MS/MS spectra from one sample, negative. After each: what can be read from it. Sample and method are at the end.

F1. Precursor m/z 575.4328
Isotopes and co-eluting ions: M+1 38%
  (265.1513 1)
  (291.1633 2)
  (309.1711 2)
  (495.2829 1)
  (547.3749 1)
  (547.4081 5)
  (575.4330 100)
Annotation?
Tentative composition C35H59O6-. Observed at 0.4 min. Collision energy 30.

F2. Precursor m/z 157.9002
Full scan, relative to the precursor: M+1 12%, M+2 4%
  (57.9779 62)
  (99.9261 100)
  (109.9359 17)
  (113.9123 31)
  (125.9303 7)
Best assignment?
Likely inorganic or metal-containing ion. (p = 0.80). Observed at 0.4 min. Collision energy 30.

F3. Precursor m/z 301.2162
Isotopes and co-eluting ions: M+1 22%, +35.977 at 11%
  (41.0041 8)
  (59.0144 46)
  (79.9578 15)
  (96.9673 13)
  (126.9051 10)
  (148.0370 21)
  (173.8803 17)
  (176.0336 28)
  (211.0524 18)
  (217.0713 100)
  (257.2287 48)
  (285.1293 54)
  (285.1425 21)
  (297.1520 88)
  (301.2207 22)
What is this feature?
The ion is C20H29O2-. A better scan would help confirm this. Much of the strong signal is not assigned to this ion. Observed at 0.5 min. Collision energy 30.

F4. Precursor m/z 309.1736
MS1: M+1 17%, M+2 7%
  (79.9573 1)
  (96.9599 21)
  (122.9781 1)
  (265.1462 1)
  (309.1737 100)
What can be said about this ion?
[M-H]- of C14H30O5S; probably C12-ae1s (tentative), CCCCCCCCCCCCOCCOS(=O)(=O)O or a near isomer. Likely class: Organic sulfuric acids and derivatives. (p = 0.81). Observed at 0.4 min. Collision energy 30.
Peaks: m/z 96.9599 HO4S- | m/z 309.1737 C14H29O5S- precursor
Chance of each structure for C14H30O5S [M-H]-: C12-ae1s (tentative), CCCCCCCCCCCCOCCOS(=O)(=O)O: 81% | none of these: 19%

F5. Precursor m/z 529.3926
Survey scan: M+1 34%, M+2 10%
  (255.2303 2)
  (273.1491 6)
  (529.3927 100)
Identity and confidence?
The ion is C33H53O5-. A better scan would help confirm this. (p = 0.91). Observed at 0.5 min. Collision energy 30.
Peaks: m/z 273.1491 C17H21O3- | m/z 529.3927 C33H53O5- precursor
Chance of each structure for C33H54O5 [M-H]-: CCCCCCCCCCCCCCCC(=O)OCC1C2=C(CCC1(C)CC(=O)C=C(C)C)C(O)=COC2: 22% | none of these: 78%

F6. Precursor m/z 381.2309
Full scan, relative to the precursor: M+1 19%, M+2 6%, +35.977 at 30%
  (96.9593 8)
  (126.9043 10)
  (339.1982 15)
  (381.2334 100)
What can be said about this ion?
Tentative composition C18H37O6S-. Observed at 0.4 min. Collision energy 30.

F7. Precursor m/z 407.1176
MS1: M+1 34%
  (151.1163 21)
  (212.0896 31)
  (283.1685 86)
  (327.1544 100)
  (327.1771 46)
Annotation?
Tentative composition C20H23O7S-. A better scan would help confirm this. Much of the strong signal is not assigned to this ion. Observed at 0.4 min. Collision energy 30.

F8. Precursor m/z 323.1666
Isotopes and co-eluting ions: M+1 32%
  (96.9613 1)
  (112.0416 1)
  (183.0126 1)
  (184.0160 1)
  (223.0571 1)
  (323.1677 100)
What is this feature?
The ion is C18H27O3S-. This ion alone may not settle the call. Observed at 0.5 min. Collision energy 30.

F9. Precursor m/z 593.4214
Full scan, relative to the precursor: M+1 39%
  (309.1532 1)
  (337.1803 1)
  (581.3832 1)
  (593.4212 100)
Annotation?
Tentative composition C38H57O5-. Observed at 0.5 min. Collision energy 30.

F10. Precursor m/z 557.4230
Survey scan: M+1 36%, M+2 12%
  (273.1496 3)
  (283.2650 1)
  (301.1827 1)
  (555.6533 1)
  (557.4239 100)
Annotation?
Tentative composition C35H57O5-. This ion alone may not settle the call. (p = 0.84). Observed at 0.5 min. Collision energy 30.
Peaks: m/z 273.1496 C17H21O3- | m/z 283.2650 C18H35O2- | m/z 557.4239 C35H57O5- precursor

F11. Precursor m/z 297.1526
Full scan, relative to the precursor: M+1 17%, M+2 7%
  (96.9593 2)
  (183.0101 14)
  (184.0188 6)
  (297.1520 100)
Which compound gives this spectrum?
The ion is C16H25O3S-. A better scan would help confirm this. Observed at 0.5 min. Collision energy 30.

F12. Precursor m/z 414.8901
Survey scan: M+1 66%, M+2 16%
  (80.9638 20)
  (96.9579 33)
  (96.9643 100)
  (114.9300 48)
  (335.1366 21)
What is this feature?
Likely inorganic or metal-containing ion. A better scan would help confirm this. (p = 0.78). Observed at 0.4 min. Collision energy 30.

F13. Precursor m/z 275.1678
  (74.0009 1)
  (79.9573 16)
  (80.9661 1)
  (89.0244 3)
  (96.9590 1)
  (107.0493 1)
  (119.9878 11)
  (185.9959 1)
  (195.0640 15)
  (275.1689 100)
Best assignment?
Tentatively tetradec-1-ene-1-sulfonic acid, CCCCCCCCCCCCC=CS(=O)(=O)O or a related isomer (C14H28O3S, [M-H]-). Likely class: Organic sulfonic acids and derivatives. A better scan would help confirm this. (p = 0.51). Observed at 0.5 min. Collision energy 30.
Peaks: m/z 80.9661 HO3S- | m/z 89.0244 C3H5O3- | m/z 107.0493 C7H7O- | m/z 275.1689 C14H27O3S- precursor
Chance of each structure for C14H28O3S [M-H]-: tetradec-1-ene-1-sulfonic acid, CCCCCCCCCCCCC=CS(=O)(=O)O: 40% | none of these: 60%

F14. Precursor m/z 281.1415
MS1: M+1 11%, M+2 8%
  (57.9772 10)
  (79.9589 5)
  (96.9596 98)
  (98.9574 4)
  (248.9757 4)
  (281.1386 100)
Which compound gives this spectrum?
Candidate ion formulas, none certain: C12H25O5S- (48% of fragment height). Observed at 0.4 min. Collision energy 30.

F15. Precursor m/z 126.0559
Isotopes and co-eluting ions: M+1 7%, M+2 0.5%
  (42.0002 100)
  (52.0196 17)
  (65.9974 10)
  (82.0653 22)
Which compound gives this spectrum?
The ion is C6H8NO2-. Much of the strong signal is not assigned to this ion. Observed at 0.5 min. Collision energy 30.

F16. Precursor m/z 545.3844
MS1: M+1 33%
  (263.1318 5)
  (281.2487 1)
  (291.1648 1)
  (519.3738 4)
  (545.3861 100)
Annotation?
Tentative composition C33H53O6-. A better scan would help confirm this. Observed at 0.4 min. Collision energy 30.

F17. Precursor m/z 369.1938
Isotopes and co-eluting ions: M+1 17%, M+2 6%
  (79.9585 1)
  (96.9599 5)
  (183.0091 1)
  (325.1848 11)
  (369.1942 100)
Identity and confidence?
Tentative composition C16H33O7S-. Observed at 0.5 min. Collision energy 30.

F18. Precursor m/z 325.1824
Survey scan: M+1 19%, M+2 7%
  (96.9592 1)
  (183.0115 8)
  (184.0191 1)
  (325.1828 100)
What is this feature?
C18H29O3S-; most likely C18H30O3S as [M-H]-. No structure assigned. Likely class: Benzene and substituted derivatives. A better scan would help confirm this. (p = 0.93). Observed at 0.5 min. Collision energy 30.
Peaks: m/z 183.0115 C8H7O3S- | m/z 184.0191 C8H8O3S-• | m/z 325.1828 C18H29O3S- precursor
Chance of each structure for C18H30O3S [M-H]-: 4-dodecan-3-ylbenzenesulfonic acid, CCCCCCCCCC(CC)c1ccc(S(=O)(=O)O)cc1: 16% | 4-dodecan-6-ylbenzenesulfonic acid, CCCCCCC(CCCCC)c1ccc(S(=O)(=O)O)cc1: 11% | 4-dodecan-2-ylbenzenesulfonic acid, CCCCCCCCCCC(C)c1ccc(S(=O)(=O)O)cc1: 6% | Dodecylbenzenesulfonic acid, CCCCCCCCCCCCc1ccc(S(=O)(=O)O)cc1: 5% | none of these: 62%

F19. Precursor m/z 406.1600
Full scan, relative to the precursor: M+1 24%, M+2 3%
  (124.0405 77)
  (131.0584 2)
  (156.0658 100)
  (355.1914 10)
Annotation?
Tentative composition C19H24N3O7-. (p = 0.54). Observed at 0.5 min. Collision energy 30.
Peaks: m/z 124.0405 C6H6NO2- | m/z 156.0658 C7H10NO3-

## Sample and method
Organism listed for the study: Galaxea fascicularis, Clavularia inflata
MS platform: ABI Sciex 6600 TripleTOF
Method: HILIC, negative mode
Time: 72 h
Treatment: control (27 °C)
Material: whole coral holobiont
Sample: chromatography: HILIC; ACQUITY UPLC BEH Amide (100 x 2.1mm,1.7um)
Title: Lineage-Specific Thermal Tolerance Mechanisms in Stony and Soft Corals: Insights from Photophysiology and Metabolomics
